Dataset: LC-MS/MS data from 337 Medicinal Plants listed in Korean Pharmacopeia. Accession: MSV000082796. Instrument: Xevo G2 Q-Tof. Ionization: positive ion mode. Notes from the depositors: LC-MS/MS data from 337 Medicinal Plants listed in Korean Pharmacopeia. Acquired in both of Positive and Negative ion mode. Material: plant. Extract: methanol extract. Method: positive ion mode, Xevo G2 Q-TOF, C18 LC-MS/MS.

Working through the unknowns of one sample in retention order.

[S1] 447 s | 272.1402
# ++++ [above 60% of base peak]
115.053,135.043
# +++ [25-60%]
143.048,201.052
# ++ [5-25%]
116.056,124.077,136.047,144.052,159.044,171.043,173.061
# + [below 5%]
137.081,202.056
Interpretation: Candidate ion formulas, none certain: C14H23ClNO2+, score 0.30; C15H18N3O2+, score 0.09.

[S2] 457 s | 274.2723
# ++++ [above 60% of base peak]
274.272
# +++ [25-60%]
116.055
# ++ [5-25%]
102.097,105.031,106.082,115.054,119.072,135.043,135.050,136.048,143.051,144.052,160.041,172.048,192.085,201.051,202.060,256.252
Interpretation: Ion formula probably C16H36NO2+. This scan alone may not settle the call. Much of the strong signal is not assigned to this ion.

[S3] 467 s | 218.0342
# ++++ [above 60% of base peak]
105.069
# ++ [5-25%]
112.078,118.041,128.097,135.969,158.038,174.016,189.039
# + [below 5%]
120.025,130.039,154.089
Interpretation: Candidate ion formulas, none certain: C12H9ClNO+, score 0.17.

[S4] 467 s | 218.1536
# ++++ [above 60% of base peak]
105.069 [C8H9+]
# ++ [5-25%]
102.025,103.053 [C8H7+],112.077,115.948,120.951,121.060,131.037,131.052,135.121,147.123,156.972,157.062,159.035,174.033,188.042,218.153 [C14H20NO+ precursor]
# + [below 5%]
129.074
Interpretation: Ion formula probably C14H20NO+.

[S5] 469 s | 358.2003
# ++++ [above 60% of base peak]
135.042 [C8H7O2+]
# +++ [25-60%]
135.047
# ++ [5-25%]
105.077,112.077,136.054,157.062,173.056,173.065,194.070,197.096 [C14H13O+],213.073
# + [below 5%]
110.966,112.072,135.021,147.039,175.032,227.061,278.081
Interpretation: Ion formula probably C21H28NO4+.

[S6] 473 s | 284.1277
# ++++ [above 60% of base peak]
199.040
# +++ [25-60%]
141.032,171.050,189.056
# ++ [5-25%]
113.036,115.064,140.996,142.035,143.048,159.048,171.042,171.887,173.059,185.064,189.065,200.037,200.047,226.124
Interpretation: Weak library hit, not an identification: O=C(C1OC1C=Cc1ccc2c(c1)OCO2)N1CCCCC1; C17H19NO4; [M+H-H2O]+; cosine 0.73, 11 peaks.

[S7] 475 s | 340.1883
# ++++ [above 60% of base peak]
129.066,157.065 [C11H9O+],187.074 [C12H11O2+]
# +++ [25-60%]
128.063,129.074,166.121 [C10H16NO+],188.078
# ++ [5-25%]
130.069,135.045,138.090 [C8H12NO+],138.126 [C9H16N+],141.063,158.069,161.064,173.053,181.058
# + [below 5%]
169.096,186.064
Interpretation: Ion formula probably C21H26NO3+.

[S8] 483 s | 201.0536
# ++++ [above 60% of base peak]
115.053 [C9H7+ (C3H2O3 lost)]
# ++ [5-25%]
116.055,143.049 [C10H7O+ (C2H2O2 lost)]
# + [below 5%]
103.052
Interpretation: The ion is C12H9O3+.
Candidates, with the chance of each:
  30% Piperic Acid, O=C(O)C=CC=Cc1ccc2c(c1)OCO2 as [M+H-H2O]+
  3% 4-(1,3-benzodioxol-5-ylmethylidene)cyclobut-2-en-1-one, O=C1C=CC1=Cc1ccc2c(c1)OCO2 as [M+H]+
  67% not listed

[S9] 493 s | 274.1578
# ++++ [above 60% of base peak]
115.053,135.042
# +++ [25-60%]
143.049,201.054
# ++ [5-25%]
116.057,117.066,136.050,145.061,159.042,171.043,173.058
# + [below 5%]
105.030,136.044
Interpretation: Candidate ion formulas, none certain: C12H24N3O2S+, score 0.11.

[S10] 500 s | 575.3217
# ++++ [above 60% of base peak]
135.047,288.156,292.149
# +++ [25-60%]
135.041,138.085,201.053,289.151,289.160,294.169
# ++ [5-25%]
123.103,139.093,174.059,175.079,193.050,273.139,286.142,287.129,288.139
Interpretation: Unassigned.

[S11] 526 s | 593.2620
# ++++ [above 60% of base peak]
308.123 [C17H19NNaO3+]
# +++ [25-60%]
308.135
# ++ [5-25%]
309.129
# + [below 5%]
104.073,149.030,168.097,175.039,300.119
Interpretation: [2M+Na]+ of C17H19NO3, probably Piperine, O=C(C=CC=Cc1ccc2c(c1)OCO2)N1CCCCC1. Class: Benzodioxoles. This ion alone may not settle the call.

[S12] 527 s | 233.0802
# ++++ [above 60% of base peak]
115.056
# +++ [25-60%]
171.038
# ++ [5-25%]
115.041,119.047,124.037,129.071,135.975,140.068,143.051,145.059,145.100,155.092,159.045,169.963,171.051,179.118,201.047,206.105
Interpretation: Ion formula probably C13H13O4+. Much of the strong signal is not assigned to this ion.

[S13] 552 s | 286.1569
# ++++ [above 60% of base peak]
115.053 [C9H7+],135.042 [C8H7O2+],201.054
# +++ [25-60%]
143.048 [C10H7O+],171.042
# ++ [5-25%]
112.077,116.055,117.062,144.055 [C8H6N3+],159.043 [C10H7O2+],173.063
# + [below 5%]
105.032,117.071,136.054,138.092,150.095,151.095,202.059
Interpretation: Ion formula probably C16H20N3O2+.

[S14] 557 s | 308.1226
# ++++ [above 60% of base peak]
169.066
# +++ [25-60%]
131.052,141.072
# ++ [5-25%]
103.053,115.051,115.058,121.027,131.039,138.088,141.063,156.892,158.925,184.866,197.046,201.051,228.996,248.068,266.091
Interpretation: The ion is C17H19NNaO3+. This ion alone may not settle the call.

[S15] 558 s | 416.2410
# ++++ [above 60% of base peak]
149.023 [C8H5O3+]
# +++ [25-60%]
107.048 [C7H7O+],135.043 [C8H7O2+]
# ++ [5-25%]
110.062,127.071,136.002,140.986,141.065,144.056,145.069,155.033 [C7H7O4+],181.061,213.077,225.018,255.070,268.200,297.144 [C19H21O3+],312.196 [C20H26NO2+]
Interpretation: Ion formula probably C24H34NO5+.

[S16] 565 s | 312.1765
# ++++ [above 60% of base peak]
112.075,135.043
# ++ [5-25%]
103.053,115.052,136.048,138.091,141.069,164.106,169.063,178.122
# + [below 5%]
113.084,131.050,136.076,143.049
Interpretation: Low-mass fragments fit 141.069 C11H9+, 103.053 C8H7+. Candidate ion formulas, none certain: C14H25F3NO3+, score 0.11.

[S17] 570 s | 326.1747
# ++++ [above 60% of base peak]
131.049 [C9H7O+]
# +++ [25-60%]
103.056,150.090 [C9H12NO+]
# ++ [5-25%]
103.049,157.063 [C11H9O+],161.058 [C10H9O2+],165.113,175.037 [C10H7O3+],179.078,184.084,185.060 [C12H9O2+],185.087,197.998,225.084,225.093,227.112,254.089,326.177
Interpretation: Likely formula C20H23NO3 ([M+H]+, ion C20H24NO3+).
Candidates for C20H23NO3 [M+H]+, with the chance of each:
  17% CCOC(CNC(=O)C=Cc1ccccc1)c1ccc(OC)cc1
  4% O=C(C=CC=CCCC=Cc1ccc2c(c1)OCO2)N1CCCC1
  79% not listed

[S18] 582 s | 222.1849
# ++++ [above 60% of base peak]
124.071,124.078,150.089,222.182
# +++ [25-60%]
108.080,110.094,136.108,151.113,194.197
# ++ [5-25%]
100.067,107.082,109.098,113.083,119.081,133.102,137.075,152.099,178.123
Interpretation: Likely formula C14H23NO ([M+H]+, ion C14H24NO+). Much of the strong signal is not assigned to this ion.

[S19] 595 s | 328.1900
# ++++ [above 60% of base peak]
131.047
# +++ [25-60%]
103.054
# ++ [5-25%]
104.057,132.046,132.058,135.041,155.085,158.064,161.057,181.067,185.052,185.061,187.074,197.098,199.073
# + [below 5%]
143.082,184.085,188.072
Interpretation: The ion is C20H26NO3+. This scan alone may not settle the call. Much of the strong signal is not assigned to this ion.

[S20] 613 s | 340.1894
# ++++ [above 60% of base peak]
129.069 [C10H9+],157.064 [C11H9O+],187.076 [C12H11O2+]
# +++ [25-60%]
128.061
# ++ [5-25%]
122.037,130.071,138.091 [C8H12NO+],145.066,158.068,159.043 [C10H7O2+],166.123 [C10H16NO+],169.099 [C13H13+],181.062,185.059 [C12H9O2+],188.076
# + [below 5%]
115.051,138.085,188.085
Interpretation: Ion formula probably C21H26NO3+.

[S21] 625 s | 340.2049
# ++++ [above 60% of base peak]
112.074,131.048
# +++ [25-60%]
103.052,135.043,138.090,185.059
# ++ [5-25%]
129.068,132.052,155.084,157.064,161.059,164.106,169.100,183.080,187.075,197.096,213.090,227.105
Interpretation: Candidate ion formulas, none certain: C17H30N3O2S+, score 0.15.

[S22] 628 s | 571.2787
# ++++ [above 60% of base peak]
166.085 [C9H12NO2+]
# +++ [25-60%]
201.054 [C12H9O3+]
# ++ [5-25%]
110.025,112.074 [C6H10NO+],135.043 [C8H7O2+],164.107,167.088,286.145
# + [below 5%]
143.047,192.102,202.057
Interpretation: The ion is C34H39N2O6+. This scan alone may not settle the call.
Candidates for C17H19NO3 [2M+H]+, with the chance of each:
  30% Piperine, O=C(C=CC=Cc1ccc2c(c1)OCO2)N1CCCCC1
  4% O=C(C=CC=Cc1ccc2c(c1)COO2)N1CCCCC1
  4% O=C(C=CC=Cc1cccc2c1OCO2)N1CCCCC1
  62% not listed

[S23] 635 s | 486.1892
# ++++ [above 60% of base peak]
112.074 [C6H10NO+],192.101 [C11H14NO2+],225.054 [C14H9O3+]
# +++ [25-60%]
135.043 [C8H7O2+],193.063 [C14H9O+],201.054 [C12H9O3+],223.075 [C15H11O2+],251.068 [C16H11O3+],315.101 [C21H15O3+]
# ++ [5-25%]
136.039 [C7H6NO2+],143.048 [C10H7O+],149.022 [C8H5O3+],165.069 [C13H9+],166.085 [C9H12NO2+],173.059 [C11H9O2+],336.158 [C21H22NO3+],345.111 [C22H17O4+],373.105 [C23H17O5+]
Interpretation: Likely formula C29H27NO6 ([M+H]+, ion C29H28NO6+).

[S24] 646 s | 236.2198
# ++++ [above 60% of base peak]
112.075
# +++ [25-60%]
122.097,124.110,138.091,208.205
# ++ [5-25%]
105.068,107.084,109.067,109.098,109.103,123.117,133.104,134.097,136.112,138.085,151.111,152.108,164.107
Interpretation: No confident match or formula.

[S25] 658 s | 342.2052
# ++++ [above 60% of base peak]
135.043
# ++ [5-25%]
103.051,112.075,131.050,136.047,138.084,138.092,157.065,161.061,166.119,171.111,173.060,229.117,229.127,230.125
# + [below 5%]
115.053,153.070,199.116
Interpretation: No annotation.
